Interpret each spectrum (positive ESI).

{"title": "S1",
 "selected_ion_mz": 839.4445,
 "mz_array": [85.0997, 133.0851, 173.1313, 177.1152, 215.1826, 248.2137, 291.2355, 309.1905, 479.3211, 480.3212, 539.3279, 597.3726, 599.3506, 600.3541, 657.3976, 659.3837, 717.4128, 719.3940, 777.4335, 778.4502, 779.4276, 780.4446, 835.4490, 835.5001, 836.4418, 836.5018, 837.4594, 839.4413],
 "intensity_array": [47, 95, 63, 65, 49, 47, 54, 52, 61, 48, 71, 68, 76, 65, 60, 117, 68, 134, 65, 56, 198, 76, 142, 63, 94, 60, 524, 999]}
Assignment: Tentative composition C41H68NaO16+. A better scan would help confirm this. tR 6.8 min.

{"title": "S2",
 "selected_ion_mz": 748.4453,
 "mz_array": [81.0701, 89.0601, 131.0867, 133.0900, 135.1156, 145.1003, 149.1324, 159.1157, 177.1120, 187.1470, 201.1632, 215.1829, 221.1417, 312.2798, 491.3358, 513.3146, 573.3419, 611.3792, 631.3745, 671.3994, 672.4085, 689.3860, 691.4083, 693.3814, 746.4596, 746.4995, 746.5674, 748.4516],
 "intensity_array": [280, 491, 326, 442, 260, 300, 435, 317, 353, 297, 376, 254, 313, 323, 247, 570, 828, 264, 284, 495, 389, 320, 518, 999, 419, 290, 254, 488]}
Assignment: Low-mass fragments fit 159.1157 C12H15+, 149.1324 C11H17+, 145.1003 C11H13+, 89.0601 C4H9O2+, 81.0701 C6H9+. Often a marker: 89.0601 (polyethylene glycol unit); isomers are possible. Formula: undetermined. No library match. tR 6.8 min.

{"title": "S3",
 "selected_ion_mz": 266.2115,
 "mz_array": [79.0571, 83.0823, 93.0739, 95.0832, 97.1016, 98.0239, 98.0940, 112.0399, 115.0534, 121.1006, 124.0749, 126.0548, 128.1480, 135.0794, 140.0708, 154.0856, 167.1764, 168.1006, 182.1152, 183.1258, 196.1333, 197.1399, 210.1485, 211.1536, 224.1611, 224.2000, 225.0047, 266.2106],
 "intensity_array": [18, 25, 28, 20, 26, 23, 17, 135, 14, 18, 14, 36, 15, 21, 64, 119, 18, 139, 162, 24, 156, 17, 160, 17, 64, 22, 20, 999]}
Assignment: Ion formula C16H28NO2+; adduct and structure open. tR 6.8 min.
Peak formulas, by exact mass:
97.1016: C7H13+
98.0239: C4H4NO2+
112.0399: C5H6NO2+
115.0534: C9H7+
121.1006: C9H13+
124.0749: C7H10NO+
126.0548: C6H8NO2+
135.0794: C9H11O+
140.0708: C7H10NO2+
154.0856: C8H12NO2+
168.1006: C9H14NO2+ loss of C7H14
196.1333: C11H18NO2+ loss of C5H10
210.1485: C12H20NO2+ loss of C4H8
224.2000: C14H26NO+ loss of C2H2O
266.2106: C16H28NO2+ precursor

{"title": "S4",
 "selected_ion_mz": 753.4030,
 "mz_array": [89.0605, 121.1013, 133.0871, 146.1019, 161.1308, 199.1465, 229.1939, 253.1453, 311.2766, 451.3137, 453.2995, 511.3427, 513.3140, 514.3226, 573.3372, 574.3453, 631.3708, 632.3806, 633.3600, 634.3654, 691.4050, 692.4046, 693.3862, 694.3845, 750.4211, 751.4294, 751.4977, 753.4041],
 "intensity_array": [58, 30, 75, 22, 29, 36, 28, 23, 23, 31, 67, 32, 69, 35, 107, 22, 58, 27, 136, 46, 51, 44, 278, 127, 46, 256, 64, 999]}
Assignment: Precursor loses C6H12O6 to 573.3372. Low-mass fragments fit 121.1013 C9H13+, 89.0605 C4H9O2+. Often a marker: 89.0605 (polyethylene glycol unit); isomers are possible. Formula: undetermined. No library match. tR 6.8 min.

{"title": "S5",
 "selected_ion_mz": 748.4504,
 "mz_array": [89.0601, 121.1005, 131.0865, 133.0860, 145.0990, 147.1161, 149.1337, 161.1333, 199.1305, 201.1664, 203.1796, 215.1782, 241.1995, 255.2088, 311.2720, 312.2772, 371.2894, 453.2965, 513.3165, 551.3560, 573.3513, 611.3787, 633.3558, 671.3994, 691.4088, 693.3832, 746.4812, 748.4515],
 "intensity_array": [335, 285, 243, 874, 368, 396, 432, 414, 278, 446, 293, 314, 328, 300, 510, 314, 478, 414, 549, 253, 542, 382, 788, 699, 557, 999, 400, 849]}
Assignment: Low-mass fragments fit 147.1161 C11H15+, 121.1005 C9H13+, 89.0601 C4H9O2+. Often a marker: 89.0601 (polyethylene glycol unit); isomers are possible. Formula: undetermined. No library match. tR 6.8 min.

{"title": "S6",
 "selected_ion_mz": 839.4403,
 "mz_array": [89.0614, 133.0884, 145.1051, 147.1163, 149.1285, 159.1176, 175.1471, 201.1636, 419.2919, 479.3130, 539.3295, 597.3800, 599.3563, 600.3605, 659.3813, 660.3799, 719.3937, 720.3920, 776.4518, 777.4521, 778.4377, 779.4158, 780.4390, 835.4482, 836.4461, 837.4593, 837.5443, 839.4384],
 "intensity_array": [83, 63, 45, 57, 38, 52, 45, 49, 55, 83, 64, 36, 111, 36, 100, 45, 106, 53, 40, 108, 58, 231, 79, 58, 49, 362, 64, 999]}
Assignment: Tentative composition C41H68NaO16+. A better scan would help confirm this. tR 6.8 min.

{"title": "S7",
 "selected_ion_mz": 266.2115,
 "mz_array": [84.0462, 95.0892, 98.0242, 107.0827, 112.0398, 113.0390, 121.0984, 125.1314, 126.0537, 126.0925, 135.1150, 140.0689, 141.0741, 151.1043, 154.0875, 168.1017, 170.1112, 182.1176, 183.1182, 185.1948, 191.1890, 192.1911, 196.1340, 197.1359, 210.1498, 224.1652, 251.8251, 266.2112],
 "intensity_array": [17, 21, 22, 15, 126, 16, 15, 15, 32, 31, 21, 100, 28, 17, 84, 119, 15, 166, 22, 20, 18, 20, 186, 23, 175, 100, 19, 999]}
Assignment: Ion formula C16H28NO2+; adduct and structure open. A better scan would help confirm this. tR 6.8 min.
Chance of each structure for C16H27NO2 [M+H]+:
1-[(E)-dodec-2-enyl]pyrrolidine-2,5-dione, CCCCCCCCCC=CCN1C(=O)CCC1=O, p=11%
not listed, p=89%
Peak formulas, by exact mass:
98.0242: C4H4NO2+
112.0398: C5H6NO2+
113.0390: C9H5+
125.1314: C9H17+
126.0537: C6H8NO2+
168.1017: C9H14NO2+ loss of C7H14
182.1176: C10H16NO2+ loss of C6H12
196.1340: C11H18NO2+ loss of C5H10
224.1652: C13H22NO2+ loss of C3H6
266.2112: C16H28NO2+ precursor

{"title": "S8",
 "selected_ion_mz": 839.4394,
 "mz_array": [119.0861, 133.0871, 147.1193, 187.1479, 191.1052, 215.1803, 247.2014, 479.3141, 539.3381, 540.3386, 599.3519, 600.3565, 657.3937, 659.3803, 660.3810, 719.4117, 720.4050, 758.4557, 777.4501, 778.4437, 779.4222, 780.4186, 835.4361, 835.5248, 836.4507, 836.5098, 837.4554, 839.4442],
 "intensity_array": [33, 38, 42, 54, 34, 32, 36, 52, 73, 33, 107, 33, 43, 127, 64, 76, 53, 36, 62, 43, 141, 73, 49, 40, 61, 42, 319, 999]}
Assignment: Tentative composition C41H68NaO16+. A better scan would help confirm this. tR 6.8 min.
Peak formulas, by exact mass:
119.0861: C9H11+
187.1479: C14H19+
191.1052: C12H15O2+
215.1803: C16H23+
247.2014: C15H28NaO+
479.3141: C29H44NaO4+
539.3381: C26H51O11+
599.3519: C33H52NaO8+
657.3937: C36H58NaO9+
659.3803: C30H59O15+
778.4437: C40H67NaO13+•
779.4222: C41H63O14+ loss of H5NaO2
839.4442: C41H68NaO16+ precursor

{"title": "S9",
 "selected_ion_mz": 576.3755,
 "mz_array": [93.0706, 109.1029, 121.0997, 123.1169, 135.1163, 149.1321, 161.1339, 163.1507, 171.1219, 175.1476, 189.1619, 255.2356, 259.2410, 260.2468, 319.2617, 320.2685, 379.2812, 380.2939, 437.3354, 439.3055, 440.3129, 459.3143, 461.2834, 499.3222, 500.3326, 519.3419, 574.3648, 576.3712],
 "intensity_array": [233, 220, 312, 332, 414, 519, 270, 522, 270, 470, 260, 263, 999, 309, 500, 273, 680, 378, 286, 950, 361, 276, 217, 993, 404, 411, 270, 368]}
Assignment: Tentative composition C29H54NO10+. tR 6.8 min.
Peak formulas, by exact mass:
93.0706: C7H9+
123.1169: C9H15+
135.1163: C10H15+
149.1321: C11H17+
175.1476: C13H19+
259.2410: C19H31+
319.2617: C21H35O2+
320.2685: C21H36O2+•
379.2812: C23H39O4+
380.2939: C26H38NO+
439.3055: C25H43O6+
500.3326: C27H48O8+•

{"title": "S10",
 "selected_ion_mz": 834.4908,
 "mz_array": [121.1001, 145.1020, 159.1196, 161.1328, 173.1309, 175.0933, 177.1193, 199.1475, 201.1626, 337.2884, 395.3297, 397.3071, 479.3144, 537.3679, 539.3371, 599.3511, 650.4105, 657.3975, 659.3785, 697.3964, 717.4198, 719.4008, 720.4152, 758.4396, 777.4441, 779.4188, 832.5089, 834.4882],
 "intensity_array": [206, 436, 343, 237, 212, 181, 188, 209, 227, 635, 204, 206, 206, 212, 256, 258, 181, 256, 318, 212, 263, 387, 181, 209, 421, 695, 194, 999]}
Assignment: Low-mass fragments fit 161.1328 C12H17+, 121.1001 C9H13+. Formula: undetermined. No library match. tR 6.8 min.

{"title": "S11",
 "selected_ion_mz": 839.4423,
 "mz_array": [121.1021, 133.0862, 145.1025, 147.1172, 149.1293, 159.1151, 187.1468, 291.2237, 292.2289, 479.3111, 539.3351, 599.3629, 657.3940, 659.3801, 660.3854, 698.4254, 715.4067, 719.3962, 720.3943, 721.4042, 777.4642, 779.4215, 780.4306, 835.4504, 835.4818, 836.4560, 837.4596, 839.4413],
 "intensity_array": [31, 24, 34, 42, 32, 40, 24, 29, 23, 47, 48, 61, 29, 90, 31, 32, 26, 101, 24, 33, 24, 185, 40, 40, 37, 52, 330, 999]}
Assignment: Tentative composition C41H68NaO16+. A better scan would help confirm this. tR 6.8 min.
Peak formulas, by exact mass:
147.1172: C11H15+
187.1468: C14H19+
479.3111: C29H44NaO4+
539.3351: C31H48NaO6+
599.3629: C28H55O13+
657.3940: C36H58NaO9+
659.3801: C30H59O15+
780.4306: C41H64O14+•
839.4413: C41H68NaO16+ precursor

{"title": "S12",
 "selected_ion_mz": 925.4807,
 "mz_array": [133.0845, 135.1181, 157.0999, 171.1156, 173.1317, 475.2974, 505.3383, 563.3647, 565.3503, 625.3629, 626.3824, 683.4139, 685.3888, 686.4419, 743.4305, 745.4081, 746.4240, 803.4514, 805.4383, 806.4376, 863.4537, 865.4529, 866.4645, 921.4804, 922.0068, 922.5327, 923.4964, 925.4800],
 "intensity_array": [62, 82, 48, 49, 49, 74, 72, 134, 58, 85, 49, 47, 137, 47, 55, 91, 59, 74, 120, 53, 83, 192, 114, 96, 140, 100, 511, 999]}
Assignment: Tentative composition C45H74NaO18+. A better scan would help confirm this. tR 6.8 min.

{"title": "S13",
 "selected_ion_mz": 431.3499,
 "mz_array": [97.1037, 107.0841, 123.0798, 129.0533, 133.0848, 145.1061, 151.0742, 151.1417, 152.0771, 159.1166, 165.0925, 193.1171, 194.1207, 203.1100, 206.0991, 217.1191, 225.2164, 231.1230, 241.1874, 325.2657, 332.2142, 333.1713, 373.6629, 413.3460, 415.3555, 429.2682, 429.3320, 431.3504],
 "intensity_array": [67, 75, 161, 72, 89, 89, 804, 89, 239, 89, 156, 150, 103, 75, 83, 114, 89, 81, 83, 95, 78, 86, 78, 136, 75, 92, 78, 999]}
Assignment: Tentative composition C28H47O3+. A better scan would help confirm this. tR 6.8 min.

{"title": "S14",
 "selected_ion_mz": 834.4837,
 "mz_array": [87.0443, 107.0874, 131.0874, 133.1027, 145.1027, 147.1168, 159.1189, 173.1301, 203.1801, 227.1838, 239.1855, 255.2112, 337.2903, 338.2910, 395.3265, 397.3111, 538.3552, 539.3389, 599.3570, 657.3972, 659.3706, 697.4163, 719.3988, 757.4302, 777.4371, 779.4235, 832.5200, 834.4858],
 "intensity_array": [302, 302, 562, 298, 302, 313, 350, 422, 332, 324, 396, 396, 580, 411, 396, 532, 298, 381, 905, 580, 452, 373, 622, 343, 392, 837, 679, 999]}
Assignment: Tentative composition C41H72NO16+. A better scan would help confirm this. tR 6.8 min.

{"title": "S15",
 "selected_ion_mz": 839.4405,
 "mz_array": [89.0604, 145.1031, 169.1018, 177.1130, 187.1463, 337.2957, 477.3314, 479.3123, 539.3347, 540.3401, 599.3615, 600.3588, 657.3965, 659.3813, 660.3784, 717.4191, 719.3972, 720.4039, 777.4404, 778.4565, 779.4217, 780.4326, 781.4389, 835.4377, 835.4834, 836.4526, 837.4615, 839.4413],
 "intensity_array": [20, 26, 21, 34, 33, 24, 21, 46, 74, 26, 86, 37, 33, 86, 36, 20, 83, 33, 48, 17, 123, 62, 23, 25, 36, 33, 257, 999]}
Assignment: Tentative composition C41H68NaO16+. A better scan would help confirm this. tR 6.8 min.
Peak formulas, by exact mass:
89.0604: C4H9O2+
169.1018: C13H13+
477.3314: C30H46NaO3+
479.3123: C29H44NaO4+
539.3347: C31H48NaO6+
599.3615: C28H55O13+
600.3588: C33H53NaO8+•
659.3813: C30H59O15+
777.4404: C40H66NaO13+ loss of CH2O3
839.4413: C41H68NaO16+ precursor

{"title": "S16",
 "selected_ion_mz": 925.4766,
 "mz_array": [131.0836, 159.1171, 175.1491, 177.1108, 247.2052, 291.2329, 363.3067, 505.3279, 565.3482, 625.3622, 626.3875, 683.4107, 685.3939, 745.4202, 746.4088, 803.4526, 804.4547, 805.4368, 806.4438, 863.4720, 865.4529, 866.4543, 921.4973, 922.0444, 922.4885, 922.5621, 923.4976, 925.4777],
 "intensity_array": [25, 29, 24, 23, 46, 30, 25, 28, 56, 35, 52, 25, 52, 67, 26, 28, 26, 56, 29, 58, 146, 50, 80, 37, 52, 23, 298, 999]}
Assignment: Tentative composition C45H74NaO18+. A better scan would help confirm this. tR 6.8 min.
Peak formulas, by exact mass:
159.1171: C12H15+
177.1108: C8H17O4+
247.2052: C17H27O+
291.2329: C19H31O2+
565.3482: C33H50NaO6+
683.4107: C38H60NaO9+
863.4720: C44H72NaO15+ loss of CH2O3
865.4529: C43H70NaO16+ loss of C2H4O2
925.4777: C45H74NaO18+ precursor

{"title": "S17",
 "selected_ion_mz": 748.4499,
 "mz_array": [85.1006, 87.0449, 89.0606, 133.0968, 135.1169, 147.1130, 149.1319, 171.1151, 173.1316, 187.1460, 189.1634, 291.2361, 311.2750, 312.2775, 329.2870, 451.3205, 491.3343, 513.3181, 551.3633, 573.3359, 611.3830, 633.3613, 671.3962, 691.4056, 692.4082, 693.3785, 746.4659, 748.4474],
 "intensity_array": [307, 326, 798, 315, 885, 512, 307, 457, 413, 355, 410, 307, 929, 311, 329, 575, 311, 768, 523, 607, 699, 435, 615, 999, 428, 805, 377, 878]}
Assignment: Low-mass fragments fit 173.1316 C13H17+, 149.1319 C11H17+, 135.1169 C10H15+, 85.1006 C6H13+. Formula: undetermined. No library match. tR 6.9 min.

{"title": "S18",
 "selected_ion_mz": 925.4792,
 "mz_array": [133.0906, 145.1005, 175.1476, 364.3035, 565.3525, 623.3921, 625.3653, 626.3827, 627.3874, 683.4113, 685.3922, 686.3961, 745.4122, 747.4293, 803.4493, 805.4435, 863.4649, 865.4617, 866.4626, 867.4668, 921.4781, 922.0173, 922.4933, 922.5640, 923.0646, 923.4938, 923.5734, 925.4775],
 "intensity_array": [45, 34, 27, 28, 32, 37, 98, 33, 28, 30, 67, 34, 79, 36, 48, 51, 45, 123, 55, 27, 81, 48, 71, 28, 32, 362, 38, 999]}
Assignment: Tentative composition C45H74NaO18+. A better scan would help confirm this. tR 6.9 min.

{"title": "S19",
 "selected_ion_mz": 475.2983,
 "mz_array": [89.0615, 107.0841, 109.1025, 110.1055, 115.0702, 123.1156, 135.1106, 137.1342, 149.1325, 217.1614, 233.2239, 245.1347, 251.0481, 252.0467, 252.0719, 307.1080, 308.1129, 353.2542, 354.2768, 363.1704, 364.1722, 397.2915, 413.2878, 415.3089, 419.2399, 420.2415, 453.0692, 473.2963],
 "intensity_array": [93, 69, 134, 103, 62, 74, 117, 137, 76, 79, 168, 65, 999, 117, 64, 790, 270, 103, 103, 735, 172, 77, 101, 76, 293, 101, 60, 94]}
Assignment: Tentative composition C28H44O4P+. A better scan would help confirm this. tR 6.9 min.

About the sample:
Sample origin: Homo sapiens
MS platform: maXis impact HD
Extract: 90% ethanol-water
Material: stool (fecal swab)
Method: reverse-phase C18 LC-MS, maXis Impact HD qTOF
Title: American Gut Phase 1 - Metabolomics
